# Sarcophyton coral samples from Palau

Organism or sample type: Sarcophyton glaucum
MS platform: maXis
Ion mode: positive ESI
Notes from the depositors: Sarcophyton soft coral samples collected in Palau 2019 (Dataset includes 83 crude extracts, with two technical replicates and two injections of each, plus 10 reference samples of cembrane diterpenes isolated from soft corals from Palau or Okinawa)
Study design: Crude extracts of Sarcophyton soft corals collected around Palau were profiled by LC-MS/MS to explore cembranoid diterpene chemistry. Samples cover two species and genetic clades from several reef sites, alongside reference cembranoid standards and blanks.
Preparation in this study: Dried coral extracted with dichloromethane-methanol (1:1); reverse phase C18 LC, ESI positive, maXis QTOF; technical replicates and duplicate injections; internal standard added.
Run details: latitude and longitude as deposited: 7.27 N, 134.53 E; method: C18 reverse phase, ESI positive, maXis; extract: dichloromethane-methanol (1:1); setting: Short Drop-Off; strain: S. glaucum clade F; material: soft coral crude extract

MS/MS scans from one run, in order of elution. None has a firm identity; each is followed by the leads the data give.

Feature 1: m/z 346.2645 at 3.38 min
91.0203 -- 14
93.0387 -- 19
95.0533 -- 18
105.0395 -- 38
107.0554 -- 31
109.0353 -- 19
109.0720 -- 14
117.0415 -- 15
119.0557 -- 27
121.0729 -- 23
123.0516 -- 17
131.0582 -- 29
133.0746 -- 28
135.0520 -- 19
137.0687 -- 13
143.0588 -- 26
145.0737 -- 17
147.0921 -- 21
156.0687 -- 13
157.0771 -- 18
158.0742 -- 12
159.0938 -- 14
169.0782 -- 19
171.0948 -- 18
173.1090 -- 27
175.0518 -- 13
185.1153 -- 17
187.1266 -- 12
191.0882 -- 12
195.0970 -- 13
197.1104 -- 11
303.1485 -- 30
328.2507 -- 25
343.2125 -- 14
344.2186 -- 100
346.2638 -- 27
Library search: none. No confident formula.

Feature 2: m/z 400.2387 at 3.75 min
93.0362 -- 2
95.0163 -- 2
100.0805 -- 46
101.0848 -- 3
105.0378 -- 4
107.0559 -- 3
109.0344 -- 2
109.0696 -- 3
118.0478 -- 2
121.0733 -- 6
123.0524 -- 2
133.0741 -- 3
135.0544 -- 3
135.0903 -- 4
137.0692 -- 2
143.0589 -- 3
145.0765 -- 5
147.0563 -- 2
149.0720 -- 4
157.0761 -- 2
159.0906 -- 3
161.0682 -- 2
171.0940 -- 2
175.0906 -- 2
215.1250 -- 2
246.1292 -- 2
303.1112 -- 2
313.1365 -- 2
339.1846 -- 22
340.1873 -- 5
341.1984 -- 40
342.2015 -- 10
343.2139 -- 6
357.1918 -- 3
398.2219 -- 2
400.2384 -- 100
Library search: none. No confident formula. Fragments with one fitting formula: 157.0761 C10H9N2+, 145.0765 C9H9N2+.

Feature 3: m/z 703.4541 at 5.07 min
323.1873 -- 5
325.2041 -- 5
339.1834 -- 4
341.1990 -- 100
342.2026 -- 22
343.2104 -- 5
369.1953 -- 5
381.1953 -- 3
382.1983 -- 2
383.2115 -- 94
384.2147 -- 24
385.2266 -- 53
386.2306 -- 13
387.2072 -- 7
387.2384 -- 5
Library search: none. Tentative formulas, best first: C39H63N2O9+, score 0.31.

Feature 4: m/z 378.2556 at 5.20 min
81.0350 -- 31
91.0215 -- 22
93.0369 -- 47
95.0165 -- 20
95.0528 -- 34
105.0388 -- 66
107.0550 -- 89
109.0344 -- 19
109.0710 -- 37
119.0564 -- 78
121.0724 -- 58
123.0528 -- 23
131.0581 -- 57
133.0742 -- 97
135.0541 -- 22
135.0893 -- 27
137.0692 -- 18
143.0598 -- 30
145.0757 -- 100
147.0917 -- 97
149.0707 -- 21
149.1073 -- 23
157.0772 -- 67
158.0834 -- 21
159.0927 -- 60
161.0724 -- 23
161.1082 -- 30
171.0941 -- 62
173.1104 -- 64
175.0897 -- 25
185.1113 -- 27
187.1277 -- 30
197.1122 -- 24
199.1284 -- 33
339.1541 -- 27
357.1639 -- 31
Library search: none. No confident formula. Fragments with one fitting formula: 149.1073 C9H13N2+, 145.0757 C9H9N2+, 143.0598 C9H7N2+.

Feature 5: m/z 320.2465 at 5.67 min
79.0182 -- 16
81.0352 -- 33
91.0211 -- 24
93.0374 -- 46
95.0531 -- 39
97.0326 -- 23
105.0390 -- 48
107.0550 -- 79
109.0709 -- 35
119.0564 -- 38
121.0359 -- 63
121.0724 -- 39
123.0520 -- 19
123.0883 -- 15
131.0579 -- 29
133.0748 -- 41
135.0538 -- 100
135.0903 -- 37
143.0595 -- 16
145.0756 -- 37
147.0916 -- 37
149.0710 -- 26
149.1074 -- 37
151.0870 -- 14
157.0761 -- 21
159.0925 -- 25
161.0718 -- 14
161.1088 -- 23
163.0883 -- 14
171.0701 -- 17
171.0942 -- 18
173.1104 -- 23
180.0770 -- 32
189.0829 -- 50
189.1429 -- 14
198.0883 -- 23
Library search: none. No confident formula. Fragments with one fitting formula: 151.0870 C8H11N2O+, 149.1074 C9H13N2+, 79.0182 C5H3O+.

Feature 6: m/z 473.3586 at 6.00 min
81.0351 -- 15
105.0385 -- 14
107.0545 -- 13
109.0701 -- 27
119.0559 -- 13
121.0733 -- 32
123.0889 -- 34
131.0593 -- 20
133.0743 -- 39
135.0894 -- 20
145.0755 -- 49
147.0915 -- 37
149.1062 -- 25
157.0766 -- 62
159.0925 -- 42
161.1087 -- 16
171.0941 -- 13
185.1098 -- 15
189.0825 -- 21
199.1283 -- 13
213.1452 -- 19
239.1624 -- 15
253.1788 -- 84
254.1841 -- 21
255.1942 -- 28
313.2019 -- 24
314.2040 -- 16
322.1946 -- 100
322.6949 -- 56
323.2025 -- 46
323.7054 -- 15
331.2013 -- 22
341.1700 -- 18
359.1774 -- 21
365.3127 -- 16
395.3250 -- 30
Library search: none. No confident formula. Fragments with one fitting formula: 157.0766 C10H9N2+, 145.0755 C9H9N2+.

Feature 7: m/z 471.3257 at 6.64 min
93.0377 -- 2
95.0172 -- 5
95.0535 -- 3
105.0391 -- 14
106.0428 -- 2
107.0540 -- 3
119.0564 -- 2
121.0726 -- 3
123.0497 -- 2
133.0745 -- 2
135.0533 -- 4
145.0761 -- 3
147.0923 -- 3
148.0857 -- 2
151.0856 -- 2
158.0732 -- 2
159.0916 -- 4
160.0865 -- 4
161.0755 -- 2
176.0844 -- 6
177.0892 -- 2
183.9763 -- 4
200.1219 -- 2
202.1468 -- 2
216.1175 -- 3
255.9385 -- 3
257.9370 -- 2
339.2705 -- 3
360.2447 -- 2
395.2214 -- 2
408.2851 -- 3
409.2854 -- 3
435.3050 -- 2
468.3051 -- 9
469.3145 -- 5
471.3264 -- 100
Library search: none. No confident formula. Fragments with one fitting formula: 160.0865 C9H10N3+, 145.0761 C9H9N2+.

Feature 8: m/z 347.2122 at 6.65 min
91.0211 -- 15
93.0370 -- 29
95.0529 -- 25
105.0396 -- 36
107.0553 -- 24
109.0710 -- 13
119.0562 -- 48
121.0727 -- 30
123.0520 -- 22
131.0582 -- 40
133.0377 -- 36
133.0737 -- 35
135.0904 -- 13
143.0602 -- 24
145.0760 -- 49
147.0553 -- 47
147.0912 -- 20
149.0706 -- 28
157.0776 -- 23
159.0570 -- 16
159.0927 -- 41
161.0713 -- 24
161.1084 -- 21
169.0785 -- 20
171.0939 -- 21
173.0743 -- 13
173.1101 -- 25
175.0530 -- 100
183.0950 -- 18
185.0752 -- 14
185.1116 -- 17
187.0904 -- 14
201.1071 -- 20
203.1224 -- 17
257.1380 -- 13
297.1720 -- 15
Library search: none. No confident formula. Fragments with one fitting formula: 145.0760 C9H9N2+, 143.0602 C9H7N2+.

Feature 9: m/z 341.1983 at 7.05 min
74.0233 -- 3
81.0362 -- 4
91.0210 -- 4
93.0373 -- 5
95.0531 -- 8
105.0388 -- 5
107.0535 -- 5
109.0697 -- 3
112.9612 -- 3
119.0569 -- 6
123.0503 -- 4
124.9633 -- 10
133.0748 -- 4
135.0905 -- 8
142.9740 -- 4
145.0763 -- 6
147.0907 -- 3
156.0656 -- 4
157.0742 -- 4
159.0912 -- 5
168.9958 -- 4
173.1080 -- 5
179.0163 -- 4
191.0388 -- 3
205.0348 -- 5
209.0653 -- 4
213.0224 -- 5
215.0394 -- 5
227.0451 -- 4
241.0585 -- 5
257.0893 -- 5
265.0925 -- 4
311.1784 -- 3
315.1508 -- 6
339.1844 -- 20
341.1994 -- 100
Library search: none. No confident formula. Fragments with one fitting formula: 173.1080 C11H13N2+, 145.0763 C9H9N2+, 74.0233 C2H4NO2+.

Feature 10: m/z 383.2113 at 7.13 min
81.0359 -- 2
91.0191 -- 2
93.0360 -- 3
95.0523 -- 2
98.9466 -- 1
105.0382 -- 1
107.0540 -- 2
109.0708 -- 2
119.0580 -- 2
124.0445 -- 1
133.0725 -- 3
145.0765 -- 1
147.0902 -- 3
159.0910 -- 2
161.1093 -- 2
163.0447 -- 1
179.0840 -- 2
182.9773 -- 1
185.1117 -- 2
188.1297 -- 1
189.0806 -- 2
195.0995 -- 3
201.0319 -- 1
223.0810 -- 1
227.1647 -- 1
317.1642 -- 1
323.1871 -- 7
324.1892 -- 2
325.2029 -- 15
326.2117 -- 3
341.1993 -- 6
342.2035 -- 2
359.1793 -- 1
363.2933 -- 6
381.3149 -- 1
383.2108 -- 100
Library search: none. No confident formula. Precursor loses C2H2O to 341.1993. Fragments with one fitting formula: 145.0765 C9H9N2+.

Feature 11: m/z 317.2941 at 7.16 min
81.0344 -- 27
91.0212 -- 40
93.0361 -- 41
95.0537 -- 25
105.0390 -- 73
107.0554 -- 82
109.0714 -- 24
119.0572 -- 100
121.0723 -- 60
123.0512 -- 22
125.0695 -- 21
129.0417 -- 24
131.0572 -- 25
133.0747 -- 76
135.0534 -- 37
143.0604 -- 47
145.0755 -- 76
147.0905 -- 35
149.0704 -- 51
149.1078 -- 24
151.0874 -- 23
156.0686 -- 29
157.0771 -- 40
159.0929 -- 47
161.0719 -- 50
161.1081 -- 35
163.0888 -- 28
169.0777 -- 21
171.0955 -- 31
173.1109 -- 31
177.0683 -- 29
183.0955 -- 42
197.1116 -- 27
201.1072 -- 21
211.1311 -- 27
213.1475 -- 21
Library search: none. No confident formula. Fragments with one fitting formula: 149.1078 C9H13N2+.

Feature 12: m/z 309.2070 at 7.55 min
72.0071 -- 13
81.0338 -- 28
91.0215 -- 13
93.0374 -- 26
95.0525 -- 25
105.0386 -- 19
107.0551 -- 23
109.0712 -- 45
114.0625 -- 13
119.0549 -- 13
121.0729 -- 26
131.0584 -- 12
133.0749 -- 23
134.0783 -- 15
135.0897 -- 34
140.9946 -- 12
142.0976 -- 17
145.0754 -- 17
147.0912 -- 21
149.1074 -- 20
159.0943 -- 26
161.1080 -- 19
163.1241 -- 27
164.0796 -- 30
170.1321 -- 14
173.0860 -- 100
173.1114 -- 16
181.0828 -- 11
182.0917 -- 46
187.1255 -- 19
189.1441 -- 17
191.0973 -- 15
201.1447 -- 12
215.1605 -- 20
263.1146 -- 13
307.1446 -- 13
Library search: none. No confident formula. Fragments with one fitting formula: 149.1074 C9H13N2+, 81.0338 C5H5O+.

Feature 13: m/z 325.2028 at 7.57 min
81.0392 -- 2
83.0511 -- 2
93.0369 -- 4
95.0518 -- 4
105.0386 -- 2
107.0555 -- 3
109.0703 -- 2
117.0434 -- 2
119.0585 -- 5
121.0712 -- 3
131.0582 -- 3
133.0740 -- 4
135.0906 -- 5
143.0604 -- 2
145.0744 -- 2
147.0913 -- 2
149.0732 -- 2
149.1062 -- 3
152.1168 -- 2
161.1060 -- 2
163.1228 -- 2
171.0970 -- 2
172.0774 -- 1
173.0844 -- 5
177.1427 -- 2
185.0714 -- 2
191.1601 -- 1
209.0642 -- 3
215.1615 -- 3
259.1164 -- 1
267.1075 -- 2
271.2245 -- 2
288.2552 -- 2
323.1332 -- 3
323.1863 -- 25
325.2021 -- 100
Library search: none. No confident formula. Fragments with one fitting formula: 163.1228 C10H15N2+, 143.0604 C9H7N2+.

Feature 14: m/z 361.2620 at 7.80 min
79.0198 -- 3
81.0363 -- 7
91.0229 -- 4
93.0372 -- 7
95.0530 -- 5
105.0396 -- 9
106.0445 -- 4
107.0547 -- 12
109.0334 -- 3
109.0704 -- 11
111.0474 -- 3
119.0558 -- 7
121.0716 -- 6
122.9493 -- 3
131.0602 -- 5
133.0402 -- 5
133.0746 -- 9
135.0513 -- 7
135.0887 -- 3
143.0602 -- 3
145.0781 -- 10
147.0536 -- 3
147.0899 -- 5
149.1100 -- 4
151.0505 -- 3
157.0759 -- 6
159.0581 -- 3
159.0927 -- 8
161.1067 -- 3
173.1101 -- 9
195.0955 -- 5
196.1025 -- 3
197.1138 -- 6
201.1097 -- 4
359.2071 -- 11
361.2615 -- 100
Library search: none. No confident formula. Fragments with one fitting formula: 157.0759 C10H9N2+, 143.0602 C9H7N2+, 131.0602 C8H7N2+.

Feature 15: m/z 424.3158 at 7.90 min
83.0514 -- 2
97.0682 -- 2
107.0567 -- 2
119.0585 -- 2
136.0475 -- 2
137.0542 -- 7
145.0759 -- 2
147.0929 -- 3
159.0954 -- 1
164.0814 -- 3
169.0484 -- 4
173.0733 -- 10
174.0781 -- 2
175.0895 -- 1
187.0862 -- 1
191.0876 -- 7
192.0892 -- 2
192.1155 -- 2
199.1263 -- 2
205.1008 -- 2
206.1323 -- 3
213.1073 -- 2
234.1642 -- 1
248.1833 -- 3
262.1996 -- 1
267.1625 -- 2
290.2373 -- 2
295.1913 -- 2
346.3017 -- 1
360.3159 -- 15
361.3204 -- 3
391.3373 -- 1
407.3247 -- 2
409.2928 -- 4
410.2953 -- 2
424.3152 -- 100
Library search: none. No confident formula. Fragments with one fitting formula: 164.0814 C8H10N3O+, 145.0759 C9H9N2+.

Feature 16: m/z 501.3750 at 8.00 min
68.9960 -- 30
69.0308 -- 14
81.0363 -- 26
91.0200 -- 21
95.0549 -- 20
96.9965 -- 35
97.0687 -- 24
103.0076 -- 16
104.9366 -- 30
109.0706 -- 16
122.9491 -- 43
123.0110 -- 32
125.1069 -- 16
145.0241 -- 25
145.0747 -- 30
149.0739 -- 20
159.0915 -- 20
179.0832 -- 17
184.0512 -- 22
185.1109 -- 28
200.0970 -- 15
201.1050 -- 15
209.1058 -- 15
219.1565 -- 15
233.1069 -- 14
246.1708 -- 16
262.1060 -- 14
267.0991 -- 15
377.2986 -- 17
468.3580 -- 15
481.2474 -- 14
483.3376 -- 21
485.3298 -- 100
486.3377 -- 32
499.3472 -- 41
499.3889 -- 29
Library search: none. No confident formula. Fragments with one fitting formula: 125.1069 C7H13N2+.
